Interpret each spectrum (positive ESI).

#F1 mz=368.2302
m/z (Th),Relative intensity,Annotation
70.065,158,C4H8N+
72.081,124,C4H10N+
83.061,36,
84.081,180,C5H10N+
86.097,114,C5H12N+
110.071,999,C5H8N3+
120.081,90,C8H10N+
130.086,74,C6H12NO2+
136.076,83,C8H10NO+
138.066,119,C6H8N3O+
141.066,46,C6H9N2O2+
164.118,198,C9H14N3+
165.055,42,C9H9O3+
178.135,36,
182.082,62,C9H12NO3+
192.113,66,C10H14N3O+
209.140,633,C10H17N4O+
223.156,68,C11H19N4O+
231.170,38,
237.135,486,C11H17N4O2+
251.150,50,C12H19N4O2+
368.233,135,C17H30N5O4+ precursor
Call: C17H30N5O4+; most likely C17H29N5O4 as [M+H]+. No structure assigned. Estimated probability 1.00. Retention time: 0.6 min.
Possible structures for C17H29N5O4 [M+H]+ (probability): CCC(C)C(NC(=O)C(NC(=O)C(N)Cc1cnc[nH]1)C(C)C)C(=O)O: 0.17; CC(C)CC(NC(=O)C(NC(=O)C(N)Cc1cnc[nH]1)C(C)C)C(=O)O: 0.06; not listed: 0.77

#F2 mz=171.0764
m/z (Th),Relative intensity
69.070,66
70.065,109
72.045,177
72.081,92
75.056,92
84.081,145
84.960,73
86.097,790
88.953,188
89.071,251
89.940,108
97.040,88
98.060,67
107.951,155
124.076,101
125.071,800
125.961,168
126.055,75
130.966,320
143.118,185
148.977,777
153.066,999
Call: C7H11N2O3+; most likely C7H10N2O3 as [M+H]+. No structure assigned. Retention time: 0.5 min.

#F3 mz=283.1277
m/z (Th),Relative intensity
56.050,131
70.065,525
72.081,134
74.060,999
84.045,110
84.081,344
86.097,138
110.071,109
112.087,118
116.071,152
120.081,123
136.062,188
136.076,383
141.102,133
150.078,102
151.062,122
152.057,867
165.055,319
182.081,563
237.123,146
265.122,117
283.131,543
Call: Mass differences fit CH2O2 to 237.123. By mass alone: 136.076 C8H10NO+, 136.062 C5H6N5+, 120.081 C8H10N+, 116.071 C5H10NO2+, 110.071 C5H8N3+, 86.097 C5H12N+, 84.081 C5H10N+, 84.045 C4H6NO+, 74.060 C3H8NO+, 72.081 C4H10N+, 70.065 C4H8N+, 56.050 C3H6N+. Retention time: 0.4 min.

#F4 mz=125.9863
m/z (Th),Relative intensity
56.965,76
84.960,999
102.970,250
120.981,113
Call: Reads as calcium adduct ion (CaC3H4NO2+). Estimated probability 0.65. Retention time: 0.6 min.

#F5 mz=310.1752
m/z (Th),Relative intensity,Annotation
70.065,822,C4H8N+
72.081,253,C4H10N+
83.061,273,C4H7N2+
84.045,502,C4H6NO+
84.081,551,C5H10N+
86.097,544,C5H12N+
98.060,164,C5H8NO+
116.071,233,C5H10NO2+
126.055,188,C6H8NO2+
129.102,234,C6H13N2O+
130.086,205,C6H12NO2+
136.076,999,C8H10NO+
165.055,298,C9H9O3+
166.061,718,C7H8N3O2+
175.119,167,
178.072,279,
182.081,541,C9H12NO3+
213.123,627,C10H17N2O3+ loss of C5H7NO
247.108,446,C13H15N2O3+ loss of C2H9NO
292.130,367,
293.112,253,
310.176,426,C15H24N3O4+ precursor
Call: Tentatively Pro-Pro-Pro, O=C(O)C1CCCN1C(=O)C1CCCN1C(=O)C1CCCN1 or a related isomer (C15H23N3O4, [M+H]+). Class: Polypeptides. Estimated probability 0.69. Retention time: 0.4 min.
Possible structures for C15H23N3O4 [M+H]+ (probability): Pro-Pro-Pro, O=C(O)C1CCCN1C(=O)C1CCCN1C(=O)C1CCCN1: 0.69; not listed: 0.31

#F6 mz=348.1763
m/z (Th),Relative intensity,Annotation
60.045,129,C2H6NO+
70.065,451,C4H8N+
72.081,259,C4H10N+
74.060,129,C3H8NO+
84.045,119,C4H6NO+
84.081,305,C5H10N+
86.097,999,C5H12N+
102.055,98,C4H8NO2+
105.066,92,C3H9N2O2+
110.072,120,C5H8N3+
120.066,110,C4H10NO3+
120.081,89,C8H10N+
129.103,118,C6H13N2O+
130.086,99,C6H12NO2+
141.102,83,C7H13N2O+
148.061,96,C5H10NO4+
173.129,349,C8H17N2O2+
200.140,99,C9H18N3O2+
201.123,512,C9H17N2O3+
216.098,84,C8H14N3O4+
247.111,87,
295.166,130,
Call: Tentatively Ser-Leu-Glu, CC(C)CC(NC(=O)C(N)CO)C(=O)NC(CCC(=O)O)C(=O)O or a related isomer (C14H25N3O7, [M+H]+). Estimated probability 0.52. Retention time: 0.6 min.

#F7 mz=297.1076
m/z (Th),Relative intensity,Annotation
70.065,346,C4H8N+
72.081,151,C4H10N+
84.045,130,C4H6NO+
84.081,559,C5H10N+
85.040,299,C3H5N2O+
86.097,261,C5H12N+
88.039,428,C3H6NO2+
110.071,197,
120.081,131,C8H10N+
129.102,156,C6H13N2O+
130.086,175,C6H12NO2+
136.076,999,C8H10NO+
147.044,140,C9H7O2+
152.057,174,
165.055,763,C9H9O3+
166.073,493,
182.081,817,C9H12NO3+
216.065,288,C12H10NO3+ loss of CH7NO3
237.087,155,C11H13N2O4+ loss of C2H4O2
251.103,361,C12H15N2O4+ loss of CH2O2
262.071,218,C13H12NO5+ loss of H2O + NH3
297.108,154,C13H17N2O6+ precursor
Call: [M+H]+ of C13H16N2O6; probably Aspartyltyrosine, NC(CC(=O)O)C(=O)NC(Cc1ccc(O)cc1)C(=O)O or a near isomer. Class: Carboxylic acids and derivatives. Estimated probability 0.77. Retention time: 0.4 min.
Possible structures for C13H16N2O6 [M+H]+ (probability): Aspartyltyrosine, NC(CC(=O)O)C(=O)NC(Cc1ccc(O)cc1)C(=O)O: 0.77; NC(CC(=O)NC(Cc1ccc(O)cc1)C(=O)O)C(=O)O: 0.03; not listed: 0.20

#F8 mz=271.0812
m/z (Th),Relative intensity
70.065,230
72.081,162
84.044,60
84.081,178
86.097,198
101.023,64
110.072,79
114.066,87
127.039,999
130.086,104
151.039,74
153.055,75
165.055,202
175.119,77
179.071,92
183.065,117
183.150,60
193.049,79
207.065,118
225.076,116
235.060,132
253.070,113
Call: Mass differences fit H2O to 253.070, 2 H2O to 235.060, CH2O2 to 225.076, CH2O2 + H2O to 207.065. By mass alone: 127.039 C6H7O3+, 114.066 C4H8N3O+, 101.023 C4H5O3+, 84.081 C5H10N+, 84.044 C4H6NO+, 70.065 C4H8N+. Retention time: 0.5 min.

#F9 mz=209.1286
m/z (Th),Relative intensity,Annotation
56.050,79,C3H6N+
70.065,447,C4H8N+
72.081,91,C4H10N+
84.045,245,C4H6NO+
84.081,321,C5H10N+
86.097,385,C5H12N+
87.044,715,C4H7O2+
110.071,94,
121.065,248,C8H9O+ loss of C3H8N2O
123.092,527,C7H11N2+ loss of C4H6O2
136.076,121,C8H10NO+ loss of C3H7NO
137.046,115,
137.107,111,C8H13N2+ loss of C3H4O2
148.112,115,C10H14N+ loss of CH3NO2
150.055,104,C8H8NO2+ loss of C3H9N
164.070,190,C9H10NO2+ loss of C2H7N
175.119,144,
181.097,178,C9H13N2O2+ loss of C2H4
182.081,327,
191.081,86,
192.065,85,
209.128,999,C11H17N2O2+ precursor
Call: Tentative composition C11H17N2O2+. Estimated probability 0.59. Retention time: 0.4 min.

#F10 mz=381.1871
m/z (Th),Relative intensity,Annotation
70.066,505,C4H8N+
72.081,748,C4H10N+
74.060,331,C3H8NO+
84.045,231,C4H6NO+
84.081,590,C5H10N+
86.097,999,C5H12N+
98.060,110,C5H8NO+
102.055,235,C4H8NO2+
110.071,106,
114.066,180,
114.091,308,C6H12NO+
116.071,352,C5H10NO2+
120.081,516,C8H10N+
128.107,182,C7H14NO+
129.102,304,C6H13N2O+
130.087,195,C6H12NO2+
136.076,723,C8H10NO+
155.082,115,C7H11N2O2+
173.092,291,C7H13N2O3+
219.134,243,C9H19N2O4+
261.144,390,C11H21N2O5+
297.144,256,C14H21N2O5+ loss of CH8O4
Call: C15H29N2O9+; most likely C15H28N2O9 as [M+H]+. No structure assigned. A better scan would help confirm this. Estimated probability 0.88. Retention time: 0.6 min.

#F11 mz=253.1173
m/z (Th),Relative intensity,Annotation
70.065,353,C4H8N+
72.081,157,C4H10N+
84.045,76,C4H6NO+
84.081,490,C5H10N+
86.097,321,C5H12N+
87.044,120,C4H7O2+
110.071,171,
120.081,319,C8H10N+
129.102,185,C6H13N2O+
130.086,145,C6H12NO2+
136.076,333,C8H10NO+
137.046,560,
138.049,75,
147.113,87,
156.077,182,
162.091,87,C10H12NO+ loss of C2H5NO3
165.100,149,
167.081,108,C8H11N2O2+ loss of C4H6O2
181.098,94,C9H13N2O2+ loss of C3H4O2
182.081,96,C9H12NO3+ loss of C3H5NO
207.113,99,C11H15N2O2+ loss of CH2O2
253.118,999,C12H17N2O4+ precursor
Call: Tentative composition C12H17N2O4+. Estimated probability 0.78. Retention time: 0.5 min.

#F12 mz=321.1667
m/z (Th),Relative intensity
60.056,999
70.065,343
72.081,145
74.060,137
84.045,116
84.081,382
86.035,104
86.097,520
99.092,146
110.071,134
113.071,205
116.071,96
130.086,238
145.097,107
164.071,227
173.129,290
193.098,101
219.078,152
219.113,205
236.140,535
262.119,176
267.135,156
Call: Tentative formulas, best first: C14H21N6O3+ (score 0.29, explains 100%). Mass differences fit 3 H2O to 267.135. By mass alone: 173.129 C8H17N2O2+, 145.097 C6H13N2O2+, 130.086 C6H12NO2+, 116.071 C5H10NO2+, 113.071 C5H9N2O+, 99.092 C5H11N2+, 86.097 C5H12N+, 84.081 C5H10N+, 84.045 C4H6NO+, 74.060 C3H8NO+, 72.081 C4H10N+, 70.065 C4H8N+. Retention time: 0.5 min.

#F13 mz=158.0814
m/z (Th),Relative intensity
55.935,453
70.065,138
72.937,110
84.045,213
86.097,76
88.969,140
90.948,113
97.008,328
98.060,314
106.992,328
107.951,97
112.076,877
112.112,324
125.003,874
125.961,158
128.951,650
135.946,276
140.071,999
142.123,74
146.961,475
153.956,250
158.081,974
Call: [M+H]+ of C7H11NO3, probably N-acetylproline, CC(=O)N1CCCC1C(=O)O. Some main peaks are unassigned, so the spectrum may be mixed. Retention time: 0.5 min.

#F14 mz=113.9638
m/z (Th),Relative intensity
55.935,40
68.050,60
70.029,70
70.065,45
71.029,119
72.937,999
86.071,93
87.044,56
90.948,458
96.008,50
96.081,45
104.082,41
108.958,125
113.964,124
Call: Reads as iron adduct ion (FeC2H4NO+). Estimated probability 0.97. Retention time: 0.4 min.

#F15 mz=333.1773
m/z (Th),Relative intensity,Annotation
60.045,463,C2H6NO+
70.065,264,C4H8N+
72.081,640,C4H10N+
74.060,170,C3H8NO+
84.044,242,C4H6NO+
84.081,672,C5H10N+
86.097,999,C5H12N+
87.056,125,C3H7N2O+
105.066,396,C3H9N2O2+
114.066,699,C4H8N3O+
116.071,156,
129.102,231,C6H13N2O+
130.086,277,C6H12NO2+
133.061,250,C4H9N2O3+
139.039,170,C7H7O3+
147.113,188,C6H15N2O2+
173.129,526,C8H17N2O2+
183.112,187,C9H15N2O2+
189.087,162,C7H13N2O4+
200.139,223,C9H18N3O2+
201.124,297,C9H17N2O3+
216.098,354,C8H14N3O4+
Call: C13H25N4O6+; most likely C13H24N4O6 as [M+H]+. No structure assigned. A better scan would help confirm this. Estimated probability 0.81. Retention time: 0.4 min.

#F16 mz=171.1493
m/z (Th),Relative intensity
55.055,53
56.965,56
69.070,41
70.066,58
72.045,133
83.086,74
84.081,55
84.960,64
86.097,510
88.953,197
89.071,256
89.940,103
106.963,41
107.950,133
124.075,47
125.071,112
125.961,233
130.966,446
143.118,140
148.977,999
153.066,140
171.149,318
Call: Tentative composition C9H19N2O+. A better scan would help confirm this. Some main peaks are unassigned, so the spectrum may be mixed. Retention time: 0.6 min.

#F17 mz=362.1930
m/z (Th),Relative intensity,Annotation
70.065,248,C4H8N+
72.081,107,C4H10N+
74.060,91,C3H8NO+
84.045,114,C4H6NO+
84.081,219,C5H10N+
86.035,87,
86.097,999,C5H12N+
101.071,58,C4H9N2O+
102.055,115,C4H8NO2+
110.072,66,C5H8N3+
120.066,184,C4H10NO3+
129.103,98,C6H13N2O+
130.086,90,C6H12NO2+
147.113,57,C6H15N2O2+
187.144,323,C9H19N2O2+
197.128,92,C10H17N2O2+
201.124,115,C9H17N2O3+
213.087,55,C9H13N2O4+
215.140,304,C10H19N2O3+
231.098,98,C9H15N2O5+
243.134,109,C11H19N2O4+
278.113,83,C13H16N3O4+ loss of C2H12O3
Call: Tentatively Leu-Thr-Glu, CC(C)CC(N)C(=O)NC(C(=O)NC(CCC(=O)O)C(=O)O)C(C)O or a related isomer (C15H27N3O7, [M+H]+). Class: Polypeptides. Estimated probability 0.51. Retention time: 0.5 min.
Possible structures for C15H27N3O7 [M+H]+ (probability): Leu-Glu-Thr, CC(C)CC(N)C(=O)NC(CCC(=O)O)C(=O)NC(C(=O)O)C(C)O: 0.09; Ile-Glu-Thr, CCC(C)C(N)C(=O)NC(CCC(=O)O)C(=O)NC(C(=O)O)C(C)O: 0.05; Leu-Thr-Glu, CC(C)CC(N)C(=O)NC(C(=O)NC(CCC(=O)O)C(=O)O)C(C)O: 0.04; not listed: 0.82

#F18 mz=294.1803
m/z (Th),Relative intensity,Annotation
60.045,60,C2H6NO+
69.070,40,
70.065,191,C4H8N+
72.081,307,C4H10N+
74.060,40,C3H8NO+
81.034,52,C5H5O+
84.045,96,C4H6NO+
84.081,573,C5H10N+
86.097,368,C5H12N+
102.055,60,C4H8NO2+
110.071,45,C5H8N3+
114.066,304,C4H8N3O+
120.081,999,C8H10N+
123.092,99,C7H11N2+
126.091,90,C7H12NO+
129.102,118,C6H13N2O+
130.050,43,C5H8NO3+
130.086,207,C6H12NO2+
147.113,84,C6H15N2O2+
148.060,97,
212.140,59,C10H18N3O2+ loss of C5H6O
294.181,517,C15H24N3O3+ precursor
Call: C15H24N3O3+; most likely C15H23N3O3 as [M+H]+. No structure assigned. Class: Carboxylic acids and derivatives. Estimated probability 0.73. Retention time: 0.5 min.
Possible structures for C15H23N3O3 [M+H]+ (probability): phenylalanyllysine, NCCCCC(NC(=O)C(N)Cc1ccccc1)C(=O)O: 0.14; Lysylphenylalanine, NCCCCC(N)C(=O)NC(Cc1ccccc1)C(=O)O: 0.04; not listed: 0.82

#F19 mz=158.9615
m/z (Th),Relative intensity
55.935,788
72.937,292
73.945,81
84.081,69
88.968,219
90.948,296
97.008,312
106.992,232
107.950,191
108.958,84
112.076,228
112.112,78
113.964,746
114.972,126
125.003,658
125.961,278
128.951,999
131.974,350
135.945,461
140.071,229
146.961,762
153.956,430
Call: Likely inorganic or metal-containing ion. Estimated probability 0.80. Retention time: 0.6 min.

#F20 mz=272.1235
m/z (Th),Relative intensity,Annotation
70.065,999,C4H8N+
72.081,483,C4H10N+
84.045,312,C4H6NO+
84.081,659,C5H10N+
86.097,628,C5H12N+
110.071,128,C5H8N3+
114.066,624,C4H8N3O+
116.071,205,
127.039,816,C6H7O3+
128.071,136,C6H10NO2+
129.102,248,C6H13N2O+
130.086,227,C6H12NO2+
134.060,192,C8H8NO+
137.046,164,
152.071,622,C8H10NO2+
166.086,201,C9H12NO2+
173.092,236,C7H13N2O3+ loss of C4H5NO2
175.119,466,
176.094,184,C10H12N2O+•
226.120,160,
254.103,147,
255.135,125,
Call: Tentative composition C11H18N3O5+. Estimated probability 0.65. Retention time: 0.4 min.

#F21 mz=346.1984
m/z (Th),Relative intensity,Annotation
60.045,63,C2H6NO+
70.065,162,C4H8N+
72.081,602,C4H10N+
74.060,31,
84.045,52,C4H6NO+
84.081,182,C5H10N+
86.097,999,C5H12N+
105.066,120,C3H9N2O2+
110.072,71,C5H8N3+
114.066,53,C4H8N3O+
116.071,64,C5H10NO2+
120.044,88,C7H6NO+
129.102,93,C6H13N2O+
130.087,85,C6H12NO2+
143.118,75,C7H15N2O+
156.077,51,C6H10N3O2+
173.129,32,
185.165,604,C10H21N2O+
213.160,154,C11H21N2O2+
216.098,84,C8H14N3O4+
247.129,50,C10H19N2O5+ loss of C5H9NO
329.181,32,
Call: C15H28N3O6+; most likely C15H27N3O6 as [M+H]+. No structure assigned. Class: Polypeptides. Estimated probability 0.98. Retention time: 0.6 min.
Possible structures for C15H27N3O6 [M+H]+ (probability): Val-Leu-Asp, CC(C)CC(NC(=O)C(N)C(C)C)C(=O)NC(CC(=O)O)C(=O)O: 0.11; Val-Ile-Asp, CCC(C)C(NC(=O)C(N)C(C)C)C(=O)NC(CC(=O)O)C(=O)O: 0.05; Leu-Val-Asp, CC(C)CC(N)C(=O)NC(C(=O)NC(CC(=O)O)C(=O)O)C(C)C: 0.03; not listed: 0.81

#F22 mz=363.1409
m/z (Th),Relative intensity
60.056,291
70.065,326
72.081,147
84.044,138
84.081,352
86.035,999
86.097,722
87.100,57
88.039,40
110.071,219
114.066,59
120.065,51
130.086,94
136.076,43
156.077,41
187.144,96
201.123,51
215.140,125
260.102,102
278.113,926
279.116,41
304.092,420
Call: Tentative formulas, best first: C15H19N6O5+ (score 0.26, explains 95%). By mass alone: 120.065 C4H10NO3+, 110.071 C5H8N3+, 86.097 C5H12N+, 84.081 C5H10N+, 84.044 C4H6NO+, 72.081 C4H10N+, 70.065 C4H8N+. Retention time: 0.6 min.
